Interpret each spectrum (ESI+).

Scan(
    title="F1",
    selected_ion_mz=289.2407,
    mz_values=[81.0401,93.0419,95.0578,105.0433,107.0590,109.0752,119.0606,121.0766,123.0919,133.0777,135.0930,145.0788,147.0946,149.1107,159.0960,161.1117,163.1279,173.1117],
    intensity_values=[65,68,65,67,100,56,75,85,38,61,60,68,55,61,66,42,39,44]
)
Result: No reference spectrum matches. Formula: undetermined. Small ions: 123.0919 C7H11N2+, 119.0606 C7H7N2+. tR 460 s.

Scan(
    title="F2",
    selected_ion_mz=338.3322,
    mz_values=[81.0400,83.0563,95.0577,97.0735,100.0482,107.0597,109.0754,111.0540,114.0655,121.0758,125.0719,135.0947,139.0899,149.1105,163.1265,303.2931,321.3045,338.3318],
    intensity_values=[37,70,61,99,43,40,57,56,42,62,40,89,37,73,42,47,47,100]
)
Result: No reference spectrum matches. Formula: undetermined. Mass differences fit NH3 to 321.3045. tR 522 s.

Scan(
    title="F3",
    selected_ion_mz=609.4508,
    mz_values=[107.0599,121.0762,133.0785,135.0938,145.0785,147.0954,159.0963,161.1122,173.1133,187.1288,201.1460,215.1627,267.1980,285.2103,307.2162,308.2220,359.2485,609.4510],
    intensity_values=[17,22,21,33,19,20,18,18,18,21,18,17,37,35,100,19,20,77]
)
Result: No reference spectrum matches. Formula: undetermined. Small ions: 107.0599 C6H7N2+. tR 480 s.

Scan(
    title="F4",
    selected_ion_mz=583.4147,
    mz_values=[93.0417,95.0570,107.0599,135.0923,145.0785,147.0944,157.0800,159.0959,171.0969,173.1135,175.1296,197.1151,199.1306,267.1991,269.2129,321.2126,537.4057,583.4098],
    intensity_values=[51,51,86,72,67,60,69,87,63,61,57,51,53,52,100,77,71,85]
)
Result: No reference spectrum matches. Formula: undetermined. Small ions: 107.0599 C6H7N2+. tR 515 s.

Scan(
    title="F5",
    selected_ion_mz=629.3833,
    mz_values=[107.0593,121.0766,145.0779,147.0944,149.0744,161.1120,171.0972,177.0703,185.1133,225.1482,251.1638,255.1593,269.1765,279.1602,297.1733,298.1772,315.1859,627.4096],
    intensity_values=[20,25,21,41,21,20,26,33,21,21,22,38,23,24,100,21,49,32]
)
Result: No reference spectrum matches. Formula: undetermined. tR 447 s.

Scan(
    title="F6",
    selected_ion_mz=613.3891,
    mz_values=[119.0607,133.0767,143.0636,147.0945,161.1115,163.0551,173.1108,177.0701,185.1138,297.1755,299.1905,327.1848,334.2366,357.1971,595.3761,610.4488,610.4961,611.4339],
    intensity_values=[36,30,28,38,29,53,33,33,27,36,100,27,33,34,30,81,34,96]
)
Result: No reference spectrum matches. Formula: undetermined. Mass differences fit H2O to 595.3761. Small ions: 119.0607 C7H7N2+. tR 519 s.

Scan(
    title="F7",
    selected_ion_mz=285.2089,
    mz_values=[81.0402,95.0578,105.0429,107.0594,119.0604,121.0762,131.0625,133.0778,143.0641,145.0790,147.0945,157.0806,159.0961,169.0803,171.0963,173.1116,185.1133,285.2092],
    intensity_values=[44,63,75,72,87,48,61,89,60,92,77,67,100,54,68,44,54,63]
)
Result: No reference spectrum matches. Formula: undetermined. Small ions: 119.0604 C7H7N2+. tR 490 s.

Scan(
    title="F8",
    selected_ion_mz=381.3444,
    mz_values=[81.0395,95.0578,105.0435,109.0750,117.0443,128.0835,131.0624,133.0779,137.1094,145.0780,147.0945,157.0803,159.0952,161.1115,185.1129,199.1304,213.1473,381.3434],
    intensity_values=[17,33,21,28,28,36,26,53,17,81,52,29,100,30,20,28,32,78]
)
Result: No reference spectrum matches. Formula: undetermined. Small ions: 117.0443 C7H5N2+. tR 504 s.

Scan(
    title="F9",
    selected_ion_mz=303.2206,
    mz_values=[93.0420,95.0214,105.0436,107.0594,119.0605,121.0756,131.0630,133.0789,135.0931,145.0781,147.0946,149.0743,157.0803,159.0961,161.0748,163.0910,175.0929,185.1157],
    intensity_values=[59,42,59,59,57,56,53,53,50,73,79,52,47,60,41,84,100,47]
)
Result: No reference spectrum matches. Formula: undetermined. tR 518 s.

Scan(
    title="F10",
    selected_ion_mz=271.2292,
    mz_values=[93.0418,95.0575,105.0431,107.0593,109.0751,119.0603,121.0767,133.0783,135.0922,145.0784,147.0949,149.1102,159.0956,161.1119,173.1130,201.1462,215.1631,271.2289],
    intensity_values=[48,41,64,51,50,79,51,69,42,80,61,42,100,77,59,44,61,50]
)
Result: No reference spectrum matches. Formula: undetermined. tR 460 s.

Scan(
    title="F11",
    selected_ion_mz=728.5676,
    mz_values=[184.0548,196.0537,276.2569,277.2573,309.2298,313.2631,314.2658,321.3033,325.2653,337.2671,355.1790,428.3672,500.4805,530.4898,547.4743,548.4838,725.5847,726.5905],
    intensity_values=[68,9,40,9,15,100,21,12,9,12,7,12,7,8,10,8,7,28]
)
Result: Ion formula probably C41H78NO9+. tR 557 s.

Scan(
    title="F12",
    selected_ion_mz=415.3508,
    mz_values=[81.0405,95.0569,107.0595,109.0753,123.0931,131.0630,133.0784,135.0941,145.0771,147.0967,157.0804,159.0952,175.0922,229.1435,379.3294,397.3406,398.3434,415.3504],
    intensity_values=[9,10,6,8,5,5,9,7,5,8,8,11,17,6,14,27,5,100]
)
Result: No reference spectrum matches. Formula: undetermined. Mass differences fit H2O to 397.3406, 2 H2O to 379.3294. tR 517 s.

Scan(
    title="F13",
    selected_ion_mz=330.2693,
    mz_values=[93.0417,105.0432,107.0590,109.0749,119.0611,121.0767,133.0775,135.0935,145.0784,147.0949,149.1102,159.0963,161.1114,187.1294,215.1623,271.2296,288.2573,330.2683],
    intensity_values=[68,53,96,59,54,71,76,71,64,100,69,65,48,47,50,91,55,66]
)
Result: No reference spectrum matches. Formula: undetermined. Mass differences fit C2H2O to 288.2573. tR 458 s.

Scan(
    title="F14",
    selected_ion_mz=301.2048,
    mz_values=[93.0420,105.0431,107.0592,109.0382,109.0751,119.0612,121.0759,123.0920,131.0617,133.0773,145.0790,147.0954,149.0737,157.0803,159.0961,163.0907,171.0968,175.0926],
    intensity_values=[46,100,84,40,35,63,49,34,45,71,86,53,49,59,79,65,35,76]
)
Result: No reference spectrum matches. Formula: undetermined. Small ions: 123.0920 C7H11N2+. tR 464 s.

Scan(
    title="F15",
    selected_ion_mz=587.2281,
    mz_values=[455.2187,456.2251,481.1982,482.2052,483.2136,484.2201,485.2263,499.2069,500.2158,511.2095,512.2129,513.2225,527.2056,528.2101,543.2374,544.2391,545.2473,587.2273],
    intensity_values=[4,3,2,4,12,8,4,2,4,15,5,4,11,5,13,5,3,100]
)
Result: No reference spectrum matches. Ranked ion formulas (unconfirmed): C26H39N2O11S+ 0.22. Mass differences fit CO2 to 543.2374, C2H4O2 to 527.2056. tR 459 s.

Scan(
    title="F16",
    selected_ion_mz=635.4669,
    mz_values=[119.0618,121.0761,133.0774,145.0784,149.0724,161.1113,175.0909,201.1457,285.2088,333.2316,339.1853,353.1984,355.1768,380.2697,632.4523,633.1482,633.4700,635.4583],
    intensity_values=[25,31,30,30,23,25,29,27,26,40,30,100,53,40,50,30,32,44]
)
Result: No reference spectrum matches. Formula: undetermined. tR 536 s.

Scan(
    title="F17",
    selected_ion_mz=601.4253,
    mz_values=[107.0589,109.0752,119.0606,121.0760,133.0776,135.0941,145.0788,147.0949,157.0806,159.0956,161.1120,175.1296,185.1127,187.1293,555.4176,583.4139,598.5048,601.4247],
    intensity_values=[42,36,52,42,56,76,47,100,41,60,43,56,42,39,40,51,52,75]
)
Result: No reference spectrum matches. Formula: undetermined. Mass differences fit H2O to 583.4139, CH2O2 to 555.4176. Small ions: 119.0606 C7H7N2+. tR 516 s.

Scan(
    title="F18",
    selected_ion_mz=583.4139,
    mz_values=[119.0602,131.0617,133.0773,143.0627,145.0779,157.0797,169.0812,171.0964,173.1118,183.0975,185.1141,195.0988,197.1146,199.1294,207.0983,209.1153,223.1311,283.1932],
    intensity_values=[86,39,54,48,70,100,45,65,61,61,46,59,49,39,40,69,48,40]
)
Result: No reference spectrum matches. Formula: undetermined. Small ions: 119.0602 C7H7N2+. tR 494 s.

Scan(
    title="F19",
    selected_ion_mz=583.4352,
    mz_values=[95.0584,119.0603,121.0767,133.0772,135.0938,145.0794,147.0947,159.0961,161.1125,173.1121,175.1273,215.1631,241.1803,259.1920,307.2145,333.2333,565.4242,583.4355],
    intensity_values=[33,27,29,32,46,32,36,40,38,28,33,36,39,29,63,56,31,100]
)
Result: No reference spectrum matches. Formula: undetermined. Mass differences fit H2O to 565.4242. Small ions: 119.0603 C7H7N2+. tR 466 s.

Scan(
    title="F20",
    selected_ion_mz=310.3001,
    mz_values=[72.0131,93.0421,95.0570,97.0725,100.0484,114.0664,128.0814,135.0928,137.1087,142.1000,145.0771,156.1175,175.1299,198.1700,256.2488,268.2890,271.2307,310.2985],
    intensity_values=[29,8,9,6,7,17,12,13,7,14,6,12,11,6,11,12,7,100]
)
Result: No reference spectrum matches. Formula: undetermined. Mass differences fit C2H2O to 268.2890. tR 490 s.

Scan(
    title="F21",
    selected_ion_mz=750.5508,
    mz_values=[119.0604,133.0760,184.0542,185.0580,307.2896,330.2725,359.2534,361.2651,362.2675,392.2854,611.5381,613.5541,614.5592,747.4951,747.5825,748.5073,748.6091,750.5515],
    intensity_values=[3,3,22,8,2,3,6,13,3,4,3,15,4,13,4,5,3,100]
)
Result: Ion formula probably C41H77NNaO9+. Another ion of the same compound would help confirm this. tR 555 s.

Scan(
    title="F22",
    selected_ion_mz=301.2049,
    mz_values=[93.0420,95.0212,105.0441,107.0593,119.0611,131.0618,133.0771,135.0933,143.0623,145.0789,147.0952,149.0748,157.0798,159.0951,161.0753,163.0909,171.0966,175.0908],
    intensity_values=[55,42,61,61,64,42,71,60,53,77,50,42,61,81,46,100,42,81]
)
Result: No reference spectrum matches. Formula: undetermined. tR 516 s.

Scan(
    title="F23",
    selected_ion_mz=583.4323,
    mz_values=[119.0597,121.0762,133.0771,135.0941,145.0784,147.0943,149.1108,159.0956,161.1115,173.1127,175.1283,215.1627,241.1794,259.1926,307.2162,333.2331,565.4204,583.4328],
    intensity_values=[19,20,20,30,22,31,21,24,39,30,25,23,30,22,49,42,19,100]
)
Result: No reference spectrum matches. Formula: undetermined. Mass differences fit H2O to 565.4204. tR 511 s.

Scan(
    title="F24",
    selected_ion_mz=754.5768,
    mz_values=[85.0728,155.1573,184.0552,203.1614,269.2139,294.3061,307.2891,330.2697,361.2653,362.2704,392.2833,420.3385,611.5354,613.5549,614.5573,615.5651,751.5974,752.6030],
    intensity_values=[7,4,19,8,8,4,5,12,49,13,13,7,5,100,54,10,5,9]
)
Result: Ion formula probably C43H81NO7P+. tR 517 s.
Assigned peaks: m/z 613.5549 C41H73O3+

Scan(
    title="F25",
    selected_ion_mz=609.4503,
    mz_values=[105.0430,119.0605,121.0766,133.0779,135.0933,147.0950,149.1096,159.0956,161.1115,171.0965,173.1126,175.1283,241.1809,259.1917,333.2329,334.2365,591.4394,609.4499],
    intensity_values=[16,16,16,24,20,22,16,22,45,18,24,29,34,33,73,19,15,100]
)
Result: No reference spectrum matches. Formula: undetermined. Mass differences fit H2O to 591.4394. Small ions: 119.0605 C7H7N2+. tR 521 s.

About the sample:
Source: Sarcophyton glaucum
Instrument: maXis
Study design: Extracts of soft corals collected around an island in Indonesia were profiled by LC-MS/MS for molecular networking of diterpenoids such as cembranes. Samples are individual coral colonies plus reference samples, with no experimental intervention.
Setting: marine, 5-30 m depth
Extract: dichloromethane-methanol (1:1)
Method: C18 reverse phase, ESI positive, maXis
Material: soft coral, dried
Dataset: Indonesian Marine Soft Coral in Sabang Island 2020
